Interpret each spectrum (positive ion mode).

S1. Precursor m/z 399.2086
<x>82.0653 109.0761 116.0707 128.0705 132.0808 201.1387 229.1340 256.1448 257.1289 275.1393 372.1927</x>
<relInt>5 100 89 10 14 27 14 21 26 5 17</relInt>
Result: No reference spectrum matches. Formula: undetermined. By mass alone: 132.0808 C9H10N+, 128.0705 C6H10NO2+, 116.0707 C5H10NO2+, 109.0761 C6H9N2+. It comes off at 203 s.

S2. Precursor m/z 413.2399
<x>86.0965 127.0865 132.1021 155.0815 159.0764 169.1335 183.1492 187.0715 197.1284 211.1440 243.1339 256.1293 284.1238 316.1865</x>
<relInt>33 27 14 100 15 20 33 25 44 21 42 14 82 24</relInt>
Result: Likely formula C19H32N4O6 ([M+H]+, ion C19H33N4O6+). It comes off at 89 s.

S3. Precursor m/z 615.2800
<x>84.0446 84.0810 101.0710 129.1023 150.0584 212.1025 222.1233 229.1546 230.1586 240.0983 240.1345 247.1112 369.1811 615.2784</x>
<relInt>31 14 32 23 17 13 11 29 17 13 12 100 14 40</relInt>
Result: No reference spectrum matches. Formula: undetermined. By mass alone: 129.1023 C6H13N2O+, 101.0710 C4H9N2O+, 84.0810 C5H10N+, 84.0446 C4H6NO+. It comes off at 95 s.

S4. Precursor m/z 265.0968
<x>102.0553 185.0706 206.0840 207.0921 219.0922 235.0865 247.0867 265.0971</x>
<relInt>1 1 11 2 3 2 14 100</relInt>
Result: Likely Perlolyrine, OCc1ccc(-c2nccc3c2[nH]c2ccccc23)o1 (C16H12N2O2, [M+H]+). It comes off at 161 s.
Chance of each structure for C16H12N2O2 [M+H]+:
  Perlolyrine, OCc1ccc(-c2nccc3c2[nH]c2ccccc23)o1 (0.73)
  something else (0.27)

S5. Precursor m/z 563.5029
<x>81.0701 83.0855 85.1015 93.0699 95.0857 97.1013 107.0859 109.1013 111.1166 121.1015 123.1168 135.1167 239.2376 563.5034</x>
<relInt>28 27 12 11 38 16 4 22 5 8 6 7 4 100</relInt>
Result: Ion formula probably C36H67O4+. It comes off at 323 s.

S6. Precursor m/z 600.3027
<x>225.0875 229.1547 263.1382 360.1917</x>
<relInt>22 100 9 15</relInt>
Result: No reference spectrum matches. Formula: undetermined. It comes off at 208 s.

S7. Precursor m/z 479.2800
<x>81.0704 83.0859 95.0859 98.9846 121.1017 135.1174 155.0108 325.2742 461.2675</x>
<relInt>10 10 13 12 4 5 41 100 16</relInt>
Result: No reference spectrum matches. Formula candidates: C25H44NaO5S+ 0.08. By mass alone: 95.0859 C7H11+, 83.0859 C6H11+, 81.0704 C6H9+. It comes off at 305 s.

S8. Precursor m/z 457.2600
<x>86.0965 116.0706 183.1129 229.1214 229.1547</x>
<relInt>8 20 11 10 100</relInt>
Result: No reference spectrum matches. Formula: undetermined. By mass alone: 116.0706 C5H10NO2+, 86.0965 C5H12N+. It comes off at 56 s.

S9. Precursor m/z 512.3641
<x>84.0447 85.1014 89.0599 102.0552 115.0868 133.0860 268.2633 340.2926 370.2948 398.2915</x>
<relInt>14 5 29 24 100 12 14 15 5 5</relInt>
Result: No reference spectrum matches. Formula: undetermined. By mass alone: 133.0860 C6H13O3+, 115.0868 C5H11N2O+, 102.0552 C4H8NO2+, 89.0599 C4H9O2+, 84.0447 C4H6NO+. It comes off at 311 s.

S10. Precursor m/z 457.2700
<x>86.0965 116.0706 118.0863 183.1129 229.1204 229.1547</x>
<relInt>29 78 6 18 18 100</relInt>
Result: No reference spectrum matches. Formula: undetermined. By mass alone: 118.0863 C5H12NO2+, 116.0706 C5H10NO2+, 86.0965 C5H12N+. It comes off at 61 s.

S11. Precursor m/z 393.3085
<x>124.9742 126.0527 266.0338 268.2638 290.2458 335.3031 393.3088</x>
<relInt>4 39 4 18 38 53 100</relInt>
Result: [M+Na]+ of C21H42N2O3; probably Myristamidopropyl betaine, CCCCCCCCCCCCCC(=O)NCCC[N+](C)(C)CC(=O)[O-] or a near isomer. It comes off at 289 s.
Chance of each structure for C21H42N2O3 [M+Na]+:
  Myristamidopropyl betaine, CCCCCCCCCCCCCC(=O)NCCC[N+](C)(C)CC(=O)[O-] (0.74)
  something else (0.26)

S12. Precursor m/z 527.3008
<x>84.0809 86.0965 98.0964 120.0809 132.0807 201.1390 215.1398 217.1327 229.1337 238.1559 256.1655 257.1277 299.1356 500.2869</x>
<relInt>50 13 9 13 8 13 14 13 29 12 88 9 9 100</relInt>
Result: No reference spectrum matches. Formula: undetermined. By mass alone: 132.0807 C9H10N+, 120.0809 C8H10N+, 98.0964 C6H12N+, 86.0965 C5H12N+, 84.0809 C5H10N+. It comes off at 162 s.

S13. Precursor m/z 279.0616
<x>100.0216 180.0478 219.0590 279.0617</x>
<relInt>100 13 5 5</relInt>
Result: Ion formula probably C13H15N2OS2+. It comes off at 245 s.

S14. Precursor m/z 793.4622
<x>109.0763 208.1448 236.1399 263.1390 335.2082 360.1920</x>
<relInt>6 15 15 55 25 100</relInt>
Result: Ion formula probably C41H61N8O8+. It comes off at 238 s.

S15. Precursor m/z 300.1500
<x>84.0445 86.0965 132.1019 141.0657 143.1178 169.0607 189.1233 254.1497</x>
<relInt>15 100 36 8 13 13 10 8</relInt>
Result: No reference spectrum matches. Formula: undetermined. By mass alone: 143.1178 C7H15N2O+, 141.0657 C6H9N2O2+, 86.0965 C5H12N+, 84.0445 C4H6NO+. It comes off at 109 s.

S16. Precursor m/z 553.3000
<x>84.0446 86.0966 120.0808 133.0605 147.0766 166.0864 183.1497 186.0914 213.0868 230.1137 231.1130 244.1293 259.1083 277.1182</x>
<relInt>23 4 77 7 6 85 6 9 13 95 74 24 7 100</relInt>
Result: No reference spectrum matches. Formula: undetermined. By mass alone: 147.0766 C5H11N2O3+, 120.0808 C8H10N+, 84.0446 C4H6NO+. It comes off at 133 s.

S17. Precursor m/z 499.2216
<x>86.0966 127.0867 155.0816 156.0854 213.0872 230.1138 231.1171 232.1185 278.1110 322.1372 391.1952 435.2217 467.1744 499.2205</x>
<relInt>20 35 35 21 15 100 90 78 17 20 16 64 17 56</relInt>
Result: Ion formula probably C20H36N4NaO7S+. A better scan would help confirm this. It comes off at 98 s.

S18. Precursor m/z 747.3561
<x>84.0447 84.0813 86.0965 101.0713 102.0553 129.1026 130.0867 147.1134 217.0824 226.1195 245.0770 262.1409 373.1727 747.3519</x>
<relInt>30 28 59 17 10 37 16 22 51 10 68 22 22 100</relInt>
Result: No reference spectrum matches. Formula: undetermined. By mass alone: 147.1134 C6H15N2O2+, 129.1026 C6H13N2O+, 86.0965 C5H12N+, 84.0813 C5H10N+, 84.0447 C4H6NO+. It comes off at 36 s.

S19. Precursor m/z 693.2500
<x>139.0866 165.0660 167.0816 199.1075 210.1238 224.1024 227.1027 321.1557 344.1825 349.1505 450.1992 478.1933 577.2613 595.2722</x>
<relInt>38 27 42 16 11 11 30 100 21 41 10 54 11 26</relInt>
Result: Ion formula probably C26H42N6O14P+. It comes off at 101 s.
Chance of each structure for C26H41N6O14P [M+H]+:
  CC(NC(=O)C1CCC(=O)N1)C(=O)NC(COP(=O)(O)O)C(=O)N1CCCC1C(=O)NC(CCC(=O)O)C(=O)NC(C(=O)O)C(C)C (in silico) (0.13)
  something else (0.87)

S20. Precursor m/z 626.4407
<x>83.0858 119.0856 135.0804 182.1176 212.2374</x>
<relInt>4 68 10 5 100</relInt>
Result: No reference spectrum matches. Formula candidates: C38H60NO6+ 0.65. By mass alone: 135.0804 C9H11O+, 119.0856 C9H11+. It comes off at 290 s.

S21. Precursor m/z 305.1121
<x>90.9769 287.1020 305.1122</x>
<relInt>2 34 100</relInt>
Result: Ion formula probably C14H14N6NaO+. Another ion of the same compound would help confirm this. It comes off at 242 s.

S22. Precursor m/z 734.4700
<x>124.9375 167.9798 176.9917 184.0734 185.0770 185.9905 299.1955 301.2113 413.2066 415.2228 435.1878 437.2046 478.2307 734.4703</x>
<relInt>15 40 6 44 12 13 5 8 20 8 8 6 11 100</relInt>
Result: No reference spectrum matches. Formula candidates: C34H70N3NaO10P+ 0.12. It comes off at 460 s.

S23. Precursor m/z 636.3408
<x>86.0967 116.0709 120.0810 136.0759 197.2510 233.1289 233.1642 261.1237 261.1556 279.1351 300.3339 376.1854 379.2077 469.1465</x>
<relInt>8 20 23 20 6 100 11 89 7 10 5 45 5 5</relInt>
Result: Likely formula C34H45N5O7 ([M+H]+, ion C34H46N5O7+). A better scan would help confirm this. It comes off at 194 s.

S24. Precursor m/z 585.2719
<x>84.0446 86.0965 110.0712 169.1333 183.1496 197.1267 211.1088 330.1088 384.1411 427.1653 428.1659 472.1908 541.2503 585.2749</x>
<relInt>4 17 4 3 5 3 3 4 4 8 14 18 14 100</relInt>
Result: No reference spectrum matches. Formula: undetermined. By mass alone: 110.0712 C5H8N3+, 86.0965 C5H12N+, 84.0446 C4H6NO+. It comes off at 142 s.

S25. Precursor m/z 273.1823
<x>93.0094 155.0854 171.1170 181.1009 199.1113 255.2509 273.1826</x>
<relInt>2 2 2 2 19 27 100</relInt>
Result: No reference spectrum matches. Formula: undetermined. It comes off at 276 s.

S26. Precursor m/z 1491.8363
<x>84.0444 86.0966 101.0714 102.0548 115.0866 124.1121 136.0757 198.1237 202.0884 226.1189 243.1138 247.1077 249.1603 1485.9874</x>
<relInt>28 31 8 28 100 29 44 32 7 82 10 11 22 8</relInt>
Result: Likely formula C74H114N12O20 ([M+H]+, ion C74H115N12O20+). It comes off at 300 s.
Chance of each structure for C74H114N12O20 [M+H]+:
  Plipastatin B 1, CCCCCCCCCCCCCC(O)CC(=O)NC(CCC(=O)O)C(=O)NC(CCCN)C(=O)NC1Cc2ccc(cc2)OC(=O)C(C(C)CC)NC(=O)C(Cc2ccc(O)cc2)NC(=O)C(CCC(N)=O)NC(=O)C2CCCN2C(=O)C(C(C)C)NC(=O)C(CCC(=O)O)NC(=O)C(C(C)O)NC1=O (0.30)
  SNA-60-367-8, CCCCCCCCCCCCCCC(O)CC(=O)NC(CCC(=O)O)C(=O)NC(CCCN)C(=O)NC1Cc2ccc(cc2)OC(=O)C(C(C)C)NC(=O)C(Cc2ccc(O)cc2)NC(=O)C(CCC(N)=O)NC(=O)C2CCCN2C(=O)C(C(C)C)NC(=O)C(CCC(=O)O)NC(=O)C(C(C)O)NC1=O (0.09)
  something else (0.61)

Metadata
The study covers: Pseudomonas, Bacillus
MS platform: Q Exactive
Medium: LB
Time: 96 hours
Title: Pseud Bac timecourse
